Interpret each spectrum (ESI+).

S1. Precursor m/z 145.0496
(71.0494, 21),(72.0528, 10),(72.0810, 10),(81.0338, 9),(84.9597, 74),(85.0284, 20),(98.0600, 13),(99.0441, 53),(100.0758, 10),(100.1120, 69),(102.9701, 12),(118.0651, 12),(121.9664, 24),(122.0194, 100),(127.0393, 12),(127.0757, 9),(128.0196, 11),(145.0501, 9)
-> Composition C6H9O4+; not identified further. Some main peaks are unassigned, so the spectrum may be mixed. Eluted at 1.1 min.

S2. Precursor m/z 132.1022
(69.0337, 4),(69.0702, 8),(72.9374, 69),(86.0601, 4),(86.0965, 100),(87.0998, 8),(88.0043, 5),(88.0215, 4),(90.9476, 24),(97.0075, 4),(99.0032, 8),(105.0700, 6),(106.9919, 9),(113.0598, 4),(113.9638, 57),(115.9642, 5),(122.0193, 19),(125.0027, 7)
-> C6H14NO2+; most likely C6H13NO2 as [M+H]+. No structure assigned. Some main peaks are unassigned, so the spectrum may be mixed. Eluted at 1.0 min.

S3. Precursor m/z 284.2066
(70.0655, 5),(83.0604, 5),(89.0597, 79) [C4H9O2+],(90.0631, 5),(101.0597, 3),(110.0716, 3),(112.0868, 3),(116.0707, 4),(133.0862, 68) [C6H13O3+],(134.0897, 6),(151.0965, 3),(160.0754, 4),(164.9204, 4),(164.9301, 5),(177.1125, 7),(183.1131, 4),(239.1488, 100) [C10H23O6+ (loss of C2H7N)],(240.1523, 14)
-> [M+NH4]+ of C12H26O6; best candidate, uncertain: 3,6,9,12,15-Pentaoxaheptadecan-1-ol, CCOCCOCCOCCOCCOCCO. Eluted at 1.0 min.
Ranked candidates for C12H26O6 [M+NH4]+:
3,6,9,12,15-Pentaoxaheptadecan-1-ol, CCOCCOCCOCCOCCOCCO: 53%
something else: 47%

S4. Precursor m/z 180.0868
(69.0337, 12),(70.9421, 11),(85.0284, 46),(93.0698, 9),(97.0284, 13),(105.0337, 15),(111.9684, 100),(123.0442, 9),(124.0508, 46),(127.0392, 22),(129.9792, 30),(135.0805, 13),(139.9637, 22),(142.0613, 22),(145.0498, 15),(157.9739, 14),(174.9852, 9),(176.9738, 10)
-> Composition C6H14NO5+; not identified further. Some main peaks are unassigned, so the spectrum may be mixed. Eluted at 1.0 min.

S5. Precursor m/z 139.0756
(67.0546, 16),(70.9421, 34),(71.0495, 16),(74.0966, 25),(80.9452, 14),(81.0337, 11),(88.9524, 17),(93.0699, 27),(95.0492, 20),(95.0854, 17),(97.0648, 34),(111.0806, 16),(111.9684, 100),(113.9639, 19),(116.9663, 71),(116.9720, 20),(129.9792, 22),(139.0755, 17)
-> Tentative composition C8H11O2+. Another ion of the same compound would help confirm this. Some main peaks are unassigned, so the spectrum may be mixed. Eluted at 0.9 min.

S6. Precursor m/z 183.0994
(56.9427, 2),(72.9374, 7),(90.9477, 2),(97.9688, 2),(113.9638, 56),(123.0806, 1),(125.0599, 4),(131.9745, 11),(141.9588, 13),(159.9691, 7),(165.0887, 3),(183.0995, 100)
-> Likely inorganic or metal-containing ion. Eluted at 0.9 min.

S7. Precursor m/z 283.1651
(55.0547, 4) [C4H7+],(59.0495, 1) [C3H7O+],(70.0654, 1) [C4H8N+],(83.0605, 13) [C4H7N2+],(84.0638, 1),(89.0597, 8),(101.0598, 5) [C5H9O2+],(102.0630, 1),(133.0862, 6),(142.0501, 1) [C6H8NO3+],(164.9201, 1),(177.1121, 1),(183.1131, 16) [C9H15N2O2+],(184.1166, 2),(239.1488, 10),(240.1525, 1),(242.9946, 1),(283.1651, 100) [C14H23N2O4+ (precursor)]
-> Tentative composition C14H23N2O4+. Another ion of the same compound would help confirm this. Eluted at 1.0 min.

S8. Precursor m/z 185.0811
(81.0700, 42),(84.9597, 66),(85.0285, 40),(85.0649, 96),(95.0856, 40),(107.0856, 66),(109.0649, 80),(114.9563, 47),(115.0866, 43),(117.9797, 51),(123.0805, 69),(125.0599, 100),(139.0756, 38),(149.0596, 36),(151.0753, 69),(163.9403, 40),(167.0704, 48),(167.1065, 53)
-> Neutral losses: H2O to 167.0704, 2 H2O to 149.0596, CH2O2 to 139.0756, C2H4O2 to 125.0599. Fragments with one fitting formula: 139.0756 C8H11O2+, 125.0599 C7H9O2+, 123.0805 C8H11O+, 115.0866 C5H11N2O+, 109.0649 C7H9O+, 107.0856 C8H11+, 95.0856 C7H11+, 85.0649 C5H9O+, 85.0285 C4H5O2+, 81.0700 C6H9+. Eluted at 1.1 min.

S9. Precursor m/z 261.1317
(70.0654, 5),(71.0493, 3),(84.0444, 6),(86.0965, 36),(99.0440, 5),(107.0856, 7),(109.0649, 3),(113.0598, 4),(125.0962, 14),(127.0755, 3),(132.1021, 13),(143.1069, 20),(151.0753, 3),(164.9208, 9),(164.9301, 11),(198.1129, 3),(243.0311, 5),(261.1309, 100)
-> Fragments with one fitting formula: 143.1069 C8H15O2+, 132.1021 C6H14NO2+, 127.0755 C7H11O2+, 125.0962 C8H13O+, 113.0598 C6H9O2+, 109.0649 C7H9O+, 107.0856 C8H11+, 99.0440 C5H7O2+, 86.0965 C5H12N+, 84.0444 C4H6NO+, 71.0493 C4H7O+, 70.0654 C4H8N+. Commonly read as 86.0965 (leucine or isoleucine immonium), 84.0444 (glutamate or glutamine fragment), though other structures fit. Eluted at 1.0 min.

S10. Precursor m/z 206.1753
(71.0494, 8) [C4H7O+],(84.9597, 7),(85.0649, 8) [C5H9O+],(97.0648, 10) [C6H9O+],(97.1012, 9) [C7H13+],(107.0856, 16) [C8H11+ (loss of C2H13NO3)],(111.0442, 10),(125.0598, 22),(125.0962, 41) [C8H13O+ (loss of C2H11NO2)],(143.1069, 100) [C8H15O2+ (loss of C2H9NO)],(144.1103, 10),(153.0546, 27),(156.9749, 8),(161.0598, 13),(171.0652, 14),(178.0501, 11),(184.9697, 21),(190.0867, 10)
-> C10H24NO3+; most likely C10H20O3 as [M+NH4]+. No structure assigned. Eluted at 0.9 min.

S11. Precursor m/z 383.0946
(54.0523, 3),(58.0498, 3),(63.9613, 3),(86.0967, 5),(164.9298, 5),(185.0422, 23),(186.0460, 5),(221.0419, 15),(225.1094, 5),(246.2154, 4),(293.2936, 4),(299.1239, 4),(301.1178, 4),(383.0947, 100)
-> Neutral losses: C6H10O5 to 221.0419. Fragments with one fitting formula: 86.0967 C5H12N+. Commonly read as 86.0967 (leucine or isoleucine immonium), though other structures fit. Eluted at 0.9 min.

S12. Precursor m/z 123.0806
(55.0547, 6) [C4H7+ (loss of C4H4O)],(67.0545, 24) [C5H7+ (loss of C3H4O)],(69.0338, 5) [C4H5O+ (loss of C4H6)],(79.0180, 21) [C5H3O+ (loss of C3H8)],(79.0543, 25) [C6H7+ (loss of C2H4O)],(80.0496, 8),(81.0700, 26) [C6H9+ (loss of C2H2O)],(88.0231, 12),(93.0699, 6) [C7H9+ (loss of CH2O)],(95.0490, 12) [C6H7O+ (loss of C2H4)],(95.0855, 37) [C7H11+ (loss of CO)],(96.0443, 11),(97.0077, 6),(97.0647, 6) [C6H9O+ (loss of C2H2)],(100.0243, 15),(105.0700, 6) [C8H9+ (loss of H2O)],(112.0393, 5),(123.0805, 100) [C8H11O+ (precursor)]
-> C8H11O+; most likely C8H10O as [M+H]+. No structure assigned. Eluted at 1.1 min.

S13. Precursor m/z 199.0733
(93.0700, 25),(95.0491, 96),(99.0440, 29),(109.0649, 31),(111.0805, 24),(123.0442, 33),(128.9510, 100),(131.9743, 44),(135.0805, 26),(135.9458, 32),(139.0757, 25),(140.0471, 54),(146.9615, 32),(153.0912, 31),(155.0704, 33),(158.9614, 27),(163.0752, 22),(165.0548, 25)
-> Reads as calcium adduct ion (CaC5H16N2O2Na+). This scan alone may not settle the call. Eluted at 0.9 min.

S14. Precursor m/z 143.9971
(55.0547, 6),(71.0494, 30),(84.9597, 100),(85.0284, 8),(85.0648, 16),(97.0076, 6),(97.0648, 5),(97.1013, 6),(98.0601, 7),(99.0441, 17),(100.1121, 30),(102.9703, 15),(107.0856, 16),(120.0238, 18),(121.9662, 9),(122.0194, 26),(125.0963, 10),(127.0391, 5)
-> No confident match or formula. Eluted at 1.1 min.

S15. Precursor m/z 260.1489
(84.0444, 43) [C4H6NO+],(86.0601, 28) [C4H8NO+],(86.0965, 81) [C5H12N+],(99.0440, 52) [C5H7O2+],(100.0757, 79) [C5H10NO+],(109.0285, 63) [C6H5O2+],(109.1013, 31) [C8H13+],(113.0598, 28) [C6H9O2+],(123.0805, 27) [C8H11O+],(125.0963, 53) [C8H13O+],(127.0757, 35) [C7H11O2+],(132.1024, 84) [C6H14NO2+],(143.1068, 100) [C8H15O2+],(206.1541, 32),(208.0974, 58) [C11H14NO3+ (loss of CH8O2)],(224.0922, 32),(224.1649, 69),(227.0913, 31)
-> Tentative composition C12H22NO5+. Eluted at 1.0 min.

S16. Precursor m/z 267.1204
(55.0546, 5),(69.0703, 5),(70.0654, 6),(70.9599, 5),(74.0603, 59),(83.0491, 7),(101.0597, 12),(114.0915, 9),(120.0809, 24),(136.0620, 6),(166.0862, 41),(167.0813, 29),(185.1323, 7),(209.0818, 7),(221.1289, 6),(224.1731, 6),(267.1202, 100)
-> Ranked ion formulas (unconfirmed): C10H15N6O3+ 0.23. Fragments with one fitting formula: 136.0620 C5H6N5+, 120.0809 C8H10N+, 114.0915 C6H12NO+, 101.0597 C5H9O2+, 83.0491 C5H7O+, 74.0603 C3H8NO+, 70.0654 C4H8N+, 69.0703 C5H9+, 55.0546 C4H7+. Commonly read as 120.0809 (phenylalanine immonium), though other structures fit. Eluted at 1.1 min.

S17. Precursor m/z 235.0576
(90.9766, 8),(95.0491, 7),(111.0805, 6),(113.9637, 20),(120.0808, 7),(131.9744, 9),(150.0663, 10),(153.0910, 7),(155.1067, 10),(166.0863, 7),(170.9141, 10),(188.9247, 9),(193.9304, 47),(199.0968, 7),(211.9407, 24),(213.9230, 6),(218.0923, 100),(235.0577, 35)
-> Likely inorganic or metal-containing ion. This scan alone may not settle the call. Eluted at 0.9 min.

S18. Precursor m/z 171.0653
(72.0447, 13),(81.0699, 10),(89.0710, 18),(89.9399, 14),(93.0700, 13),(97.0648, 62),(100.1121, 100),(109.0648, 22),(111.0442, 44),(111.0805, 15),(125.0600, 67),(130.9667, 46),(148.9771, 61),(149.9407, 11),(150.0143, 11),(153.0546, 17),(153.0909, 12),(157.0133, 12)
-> C8H11O4+; most likely C8H10O4 as [M+H]+. No structure assigned. Some main peaks are unassigned, so the spectrum may be mixed. Eluted at 1.0 min.

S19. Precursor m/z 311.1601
(55.0547, 15) [C4H7+],(59.0496, 2),(70.0653, 2),(83.0492, 6) [C5H7O+],(93.0446, 2),(101.0597, 35) [C5H9O2+],(111.0554, 56) [C5H7N2O+],(112.0586, 3),(118.0864, 2),(137.0599, 2),(164.9205, 2),(195.0659, 3),(197.0677, 2),(211.1078, 76) [C10H15N2O3+],(212.1115, 7),(248.8997, 2),(254.8701, 2),(311.1599, 100) [C15H23N2O5+ (precursor)]
-> Tentative composition C15H23N2O5+. This scan alone may not settle the call. Eluted at 1.0 min.

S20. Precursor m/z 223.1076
(99.0442, 7) [C5H7O2+],(101.0597, 3),(113.9638, 3),(120.0809, 100) [C8H10N+],(121.0844, 10),(122.0966, 3),(137.9645, 4),(141.9588, 3),(155.9749, 11),(156.9825, 4),(165.0544, 3),(166.0864, 60) [C9H12NO2+ (loss of C2H3NO)],(167.0898, 4),(177.1024, 22) [C10H13N2O+ (loss of CH2O2)],(177.9565, 7),(183.0995, 4),(200.9730, 9),(223.1077, 5) [C11H15N2O3+ (precursor)]
-> [M+H]+ of C11H14N2O3; probably Glycyl-phenylalanine, NCC(=O)NC(Cc1ccccc1)C(=O)O or a near isomer. Eluted at 0.9 min.
Ranked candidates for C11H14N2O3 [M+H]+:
Glycyl-phenylalanine, NCC(=O)NC(Cc1ccccc1)C(=O)O: 87%
something else: 13%

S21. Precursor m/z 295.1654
(55.0547, 23) [C4H7+],(69.0702, 6) [C5H9+],(83.0493, 11) [C5H7O+],(84.0809, 3),(86.0964, 100) [C5H12N+],(87.0998, 6),(101.0597, 30) [C5H9O2+],(120.0810, 5) [C8H10N+],(136.0760, 4),(137.0459, 5),(149.1073, 18) [C9H13N2+],(164.0932, 9),(177.1024, 27) [C10H13N2O+],(182.0812, 4) [C9H12NO3+],(195.1132, 18) [C10H15N2O2+],(196.1162, 4),(277.1189, 3),(295.1650, 58) [C15H23N2O4+ (precursor)]
-> Tentatively Ile-Tyr, CCC(C)C(N)C(=O)NC(Cc1ccc(O)cc1)C(=O)O or a related isomer (C15H22N2O4, [M+H]+). This scan alone may not settle the call. Eluted at 1.1 min.
Ranked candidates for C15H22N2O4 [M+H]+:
H-Leu-Tyr-OH, CC(C)CC(N)C(=O)NC(Cc1ccc(O)cc1)C(=O)O: 15%
Ile-Tyr, CCC(C)C(N)C(=O)NC(Cc1ccc(O)cc1)C(=O)O: 9%
something else: 76%

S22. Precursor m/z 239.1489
(59.0496, 4) [C3H7O+],(89.0597, 100) [C4H9O2+],(90.0629, 4),(95.0492, 4),(101.0598, 5) [C5H9O2+],(105.0335, 6) [C7H5O+],(133.0861, 33) [C6H13O3+],(142.0499, 4),(142.9482, 6),(163.0755, 7),(170.9138, 5),(193.9305, 8),(195.1229, 4),(221.1284, 21),(222.1123, 5),(223.1074, 4),(223.1440, 5),(239.1488, 6) [C10H23O6+ (precursor)]
-> Tentatively pentaethylene glycol, OCCOCCOCCOCCOCCO or a related isomer (C10H22O6, [M+H]+). Likely class: Organooxygen compounds. Eluted at 1.1 min.
Ranked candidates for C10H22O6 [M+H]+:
pentaethylene glycol, OCCOCCOCCOCCOCCO: 43%
something else: 57%

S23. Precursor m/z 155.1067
(67.0546, 16) [C5H7+ (loss of C4H8O2)],(71.0494, 12) [C4H7O+ (loss of C5H8O)],(72.9374, 42),(81.0700, 12) [C6H9+ (loss of C3H6O2)],(93.0699, 24) [C7H9+ (loss of C2H6O2)],(95.0492, 26) [C6H7O+ (loss of C3H8O)],(95.0855, 22) [C7H11+ (loss of C2H4O2)],(97.0648, 41) [C6H9O+ (loss of C3H6O)],(99.0441, 19) [C5H7O2+ (loss of C4H8)],(109.0648, 18) [C7H9O+ (loss of C2H6O)],(109.1012, 13) [C8H13+ (loss of CH2O2)],(111.0443, 12) [C6H7O2+ (loss of C3H8)],(111.0805, 48) [C7H11O+ (loss of C2H4O)],(113.9638, 100),(131.9745, 26),(139.0756, 42) [C8H11O2+ (loss of CH4)],(149.9616, 13),(155.1066, 38) [C9H15O2+ (precursor)]
-> C9H15O2+; most likely C9H14O2 as [M+H]+. No structure assigned. Eluted at 1.0 min.

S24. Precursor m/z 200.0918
(81.0700, 27) [C6H9+],(95.0855, 12) [C7H11+],(97.0648, 18) [C6H9O+],(99.0804, 14) [C6H11O+],(109.0649, 51) [C7H9O+ (loss of C2H5NO3)],(113.0961, 17) [C7H13O+ (loss of C2HNO3)],(121.0649, 29) [C8H9O+ (loss of CH5NO3)],(123.0805, 13) [C8H11O+ (loss of CH3NO3)],(125.0599, 100) [C7H9O2+ (loss of C2H5NO2)],(127.0755, 26) [C7H11O2+ (loss of C2H3NO2)],(139.0756, 46) [C8H11O2+ (loss of CH3NO2)],(141.0912, 79) [C8H13O2+ (loss of CHNO2)],(149.0599, 32),(156.1019, 13) [C8H14NO2+ (loss of CO2)],(167.0703, 52),(169.0860, 63),(185.0811, 77),(187.0967, 35)
-> Composition C9H14NO4+; not identified further. This scan alone may not settle the call. Eluted at 0.9 min.

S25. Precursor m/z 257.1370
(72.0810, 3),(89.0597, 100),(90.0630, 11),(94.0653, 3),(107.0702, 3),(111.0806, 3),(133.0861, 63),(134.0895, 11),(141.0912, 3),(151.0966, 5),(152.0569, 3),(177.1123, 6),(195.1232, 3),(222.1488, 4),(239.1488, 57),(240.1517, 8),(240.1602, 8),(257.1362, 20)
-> Fragments with one fitting formula: 133.0861 C6H13O3+, 89.0597 C4H9O2+. Commonly read as 133.0861 (polyethylene glycol unit), 89.0597 (polyethylene glycol unit), though other structures fit. Eluted at 0.9 min.
